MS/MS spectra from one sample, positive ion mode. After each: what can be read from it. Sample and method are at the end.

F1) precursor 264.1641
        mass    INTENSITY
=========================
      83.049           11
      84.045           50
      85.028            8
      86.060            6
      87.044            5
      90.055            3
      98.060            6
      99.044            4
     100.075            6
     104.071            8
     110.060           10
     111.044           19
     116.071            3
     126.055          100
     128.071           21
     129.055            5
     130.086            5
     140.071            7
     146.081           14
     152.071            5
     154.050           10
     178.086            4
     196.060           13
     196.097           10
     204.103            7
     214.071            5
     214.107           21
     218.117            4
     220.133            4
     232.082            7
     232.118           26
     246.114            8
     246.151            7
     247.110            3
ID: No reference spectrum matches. Formula candidates: C12H26NO3S+ 0.31. Fragments with one fitting formula: 146.081 C6H12NO3+, 104.071 C4H10NO2+, 86.060 C4H8NO+. tR 1.3 min.

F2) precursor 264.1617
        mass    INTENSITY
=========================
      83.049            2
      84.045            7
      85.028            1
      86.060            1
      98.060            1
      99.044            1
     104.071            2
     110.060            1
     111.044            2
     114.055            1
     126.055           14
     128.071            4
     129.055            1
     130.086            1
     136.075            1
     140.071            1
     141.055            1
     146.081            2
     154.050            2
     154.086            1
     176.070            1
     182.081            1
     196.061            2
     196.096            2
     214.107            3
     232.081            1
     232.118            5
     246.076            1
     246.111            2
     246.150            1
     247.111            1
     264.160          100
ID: Best ion formula, uncertain: C15H22NO3+. tR 1.4 min.

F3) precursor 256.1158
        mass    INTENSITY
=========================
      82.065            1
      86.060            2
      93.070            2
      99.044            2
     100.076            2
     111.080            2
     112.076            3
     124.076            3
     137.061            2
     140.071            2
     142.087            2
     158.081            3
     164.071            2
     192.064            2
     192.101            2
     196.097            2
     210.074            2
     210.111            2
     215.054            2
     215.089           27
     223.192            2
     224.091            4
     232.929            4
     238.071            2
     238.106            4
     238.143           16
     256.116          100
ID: C10H19NNaO5+; most likely C10H19NO5 as [M+Na]+. No structure assigned. Class: Organooxygen compounds. Another ion of the same compound would help confirm this. tR 1.4 min.

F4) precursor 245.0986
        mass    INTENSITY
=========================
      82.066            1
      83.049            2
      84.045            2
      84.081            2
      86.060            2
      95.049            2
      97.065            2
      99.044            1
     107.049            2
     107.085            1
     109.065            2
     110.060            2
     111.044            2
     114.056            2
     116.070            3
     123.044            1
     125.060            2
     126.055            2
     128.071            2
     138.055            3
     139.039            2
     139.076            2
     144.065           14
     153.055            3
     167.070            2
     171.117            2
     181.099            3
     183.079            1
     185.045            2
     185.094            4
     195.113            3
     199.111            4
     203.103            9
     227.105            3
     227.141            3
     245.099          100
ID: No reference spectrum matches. No formula scored well. Fragments with one fitting formula: 171.117 C13H15+, 116.070 C5H10NO2+, 95.049 C6H7O+. tR 1.4 min.

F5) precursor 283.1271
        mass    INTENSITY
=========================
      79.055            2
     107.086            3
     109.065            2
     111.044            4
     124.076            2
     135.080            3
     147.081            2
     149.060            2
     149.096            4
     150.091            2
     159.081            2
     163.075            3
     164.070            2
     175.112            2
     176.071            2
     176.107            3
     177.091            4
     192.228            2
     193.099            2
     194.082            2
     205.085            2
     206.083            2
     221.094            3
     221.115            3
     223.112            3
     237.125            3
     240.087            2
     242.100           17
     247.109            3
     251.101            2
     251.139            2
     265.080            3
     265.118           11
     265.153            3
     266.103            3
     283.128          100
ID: Best ion formula, uncertain: C13H19N2O5+. A better scan would help confirm this. tR 1.4 min.

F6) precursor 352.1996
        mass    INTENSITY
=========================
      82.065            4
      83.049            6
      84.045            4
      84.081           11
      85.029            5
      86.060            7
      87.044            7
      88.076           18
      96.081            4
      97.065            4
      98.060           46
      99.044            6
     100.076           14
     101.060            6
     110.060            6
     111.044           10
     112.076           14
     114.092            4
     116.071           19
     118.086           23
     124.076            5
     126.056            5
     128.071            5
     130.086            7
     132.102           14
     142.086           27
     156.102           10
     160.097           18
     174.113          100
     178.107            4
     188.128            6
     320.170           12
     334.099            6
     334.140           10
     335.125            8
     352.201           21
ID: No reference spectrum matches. No formula scored well. Fragments with one fitting formula: 174.113 C8H16NO3+, 142.086 C7H12NO2+, 98.060 C5H8NO+. tR 1.4 min.

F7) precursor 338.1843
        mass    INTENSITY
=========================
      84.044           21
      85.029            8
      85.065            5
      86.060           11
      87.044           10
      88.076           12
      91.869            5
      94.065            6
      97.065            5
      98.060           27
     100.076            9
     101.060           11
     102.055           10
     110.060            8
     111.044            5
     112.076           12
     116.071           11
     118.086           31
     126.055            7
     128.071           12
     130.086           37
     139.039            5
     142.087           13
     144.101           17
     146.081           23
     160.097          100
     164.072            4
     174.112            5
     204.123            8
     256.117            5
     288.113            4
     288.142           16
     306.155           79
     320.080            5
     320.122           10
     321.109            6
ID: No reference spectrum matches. No formula scored well. Fragments with one fitting formula: 160.097 C7H14NO3+, 118.086 C5H12NO2+, 98.060 C5H8NO+. tR 1.4 min.

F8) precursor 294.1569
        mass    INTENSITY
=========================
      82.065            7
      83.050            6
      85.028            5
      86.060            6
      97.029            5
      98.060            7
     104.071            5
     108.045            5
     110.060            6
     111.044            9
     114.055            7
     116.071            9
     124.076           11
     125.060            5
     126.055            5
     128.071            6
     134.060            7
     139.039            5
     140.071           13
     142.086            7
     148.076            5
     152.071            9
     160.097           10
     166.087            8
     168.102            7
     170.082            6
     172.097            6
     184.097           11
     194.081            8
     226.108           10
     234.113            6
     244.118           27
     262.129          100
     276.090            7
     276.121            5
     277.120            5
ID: C12H24NO7+; most likely C12H23NO7 as [M+H]+. No structure assigned. tR 1.4 min.
Chance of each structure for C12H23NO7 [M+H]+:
  COC1OC(C)C(NC(=O)C(O)CCO)C(O)C1OC, p=8%
  COC1OC(CO)C(O)C(O)C1CC1NCC(O)C1O, p=7%
  not listed, p=85%

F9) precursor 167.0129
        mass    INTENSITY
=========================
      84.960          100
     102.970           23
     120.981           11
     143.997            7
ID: Reads as inorganic or metal-containing ion. tR 1.4 min.

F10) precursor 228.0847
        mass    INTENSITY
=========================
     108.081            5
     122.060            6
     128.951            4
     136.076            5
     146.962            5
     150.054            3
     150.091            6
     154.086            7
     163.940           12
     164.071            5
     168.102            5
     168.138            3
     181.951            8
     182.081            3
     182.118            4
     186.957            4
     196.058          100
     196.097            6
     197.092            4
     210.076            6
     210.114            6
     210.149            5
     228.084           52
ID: C8H15NNaO5+; most likely C8H15NO5 as [M+Na]+. No structure assigned. tR 1.4 min.

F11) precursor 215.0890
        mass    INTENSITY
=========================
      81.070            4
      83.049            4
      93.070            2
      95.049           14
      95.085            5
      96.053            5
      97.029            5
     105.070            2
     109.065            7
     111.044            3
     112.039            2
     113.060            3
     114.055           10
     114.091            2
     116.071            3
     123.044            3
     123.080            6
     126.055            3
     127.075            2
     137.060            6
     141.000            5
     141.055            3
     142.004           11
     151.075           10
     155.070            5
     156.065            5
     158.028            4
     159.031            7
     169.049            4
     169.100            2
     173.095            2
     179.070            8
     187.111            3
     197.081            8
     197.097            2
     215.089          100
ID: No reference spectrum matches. No formula scored well. Fragments with one fitting formula: 169.100 C13H13+, 141.055 C7H9O3+, 105.070 C8H9+. tR 1.4 min.

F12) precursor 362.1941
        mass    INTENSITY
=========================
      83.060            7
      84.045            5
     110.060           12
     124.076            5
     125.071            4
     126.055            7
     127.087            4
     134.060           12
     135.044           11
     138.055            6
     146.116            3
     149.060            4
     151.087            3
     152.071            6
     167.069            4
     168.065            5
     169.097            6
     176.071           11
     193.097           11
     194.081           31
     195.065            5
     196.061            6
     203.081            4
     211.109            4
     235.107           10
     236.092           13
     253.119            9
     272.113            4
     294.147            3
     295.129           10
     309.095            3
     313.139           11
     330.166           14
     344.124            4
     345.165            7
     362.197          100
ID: Best ion formula, uncertain: C20H28NO5+. A better scan would help confirm this. tR 1.4 min.

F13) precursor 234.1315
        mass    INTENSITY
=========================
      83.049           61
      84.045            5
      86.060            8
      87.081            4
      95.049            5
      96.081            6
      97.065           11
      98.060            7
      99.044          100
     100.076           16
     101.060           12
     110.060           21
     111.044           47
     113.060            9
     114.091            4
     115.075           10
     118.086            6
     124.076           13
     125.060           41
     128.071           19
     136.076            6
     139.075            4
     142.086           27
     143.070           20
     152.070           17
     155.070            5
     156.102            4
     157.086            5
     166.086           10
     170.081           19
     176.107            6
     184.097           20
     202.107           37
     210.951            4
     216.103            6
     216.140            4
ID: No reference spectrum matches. No formula scored well. Fragments with one fitting formula: 96.081 C6H10N+. tR 1.4 min.

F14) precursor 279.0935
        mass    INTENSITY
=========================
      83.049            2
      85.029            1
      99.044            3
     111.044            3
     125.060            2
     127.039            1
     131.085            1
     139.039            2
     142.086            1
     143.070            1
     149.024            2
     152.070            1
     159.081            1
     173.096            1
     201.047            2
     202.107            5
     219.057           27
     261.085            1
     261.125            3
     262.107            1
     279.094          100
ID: Best ion formula, uncertain: C18H16OP+. tR 1.4 min.

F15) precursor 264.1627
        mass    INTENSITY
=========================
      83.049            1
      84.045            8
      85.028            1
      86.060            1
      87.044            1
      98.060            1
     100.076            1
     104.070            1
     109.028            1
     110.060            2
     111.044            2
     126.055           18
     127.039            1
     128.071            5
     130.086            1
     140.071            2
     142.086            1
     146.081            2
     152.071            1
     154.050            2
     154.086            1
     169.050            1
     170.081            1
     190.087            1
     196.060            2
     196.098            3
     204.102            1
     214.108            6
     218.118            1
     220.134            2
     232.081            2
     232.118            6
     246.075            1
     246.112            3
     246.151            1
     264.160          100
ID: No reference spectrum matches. No formula scored well. Fragments with one fitting formula: 146.081 C6H12NO3+, 130.086 C6H12NO2+, 100.076 C5H10NO+. tR 1.4 min.

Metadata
Source given for the study: environmental samples
Mass spectrometer: Q Exactive
Material: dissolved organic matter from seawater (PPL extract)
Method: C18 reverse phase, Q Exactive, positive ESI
Extract: solid phase extraction (PPL), methanol
Project: Lab ETNP 2017 and 2018
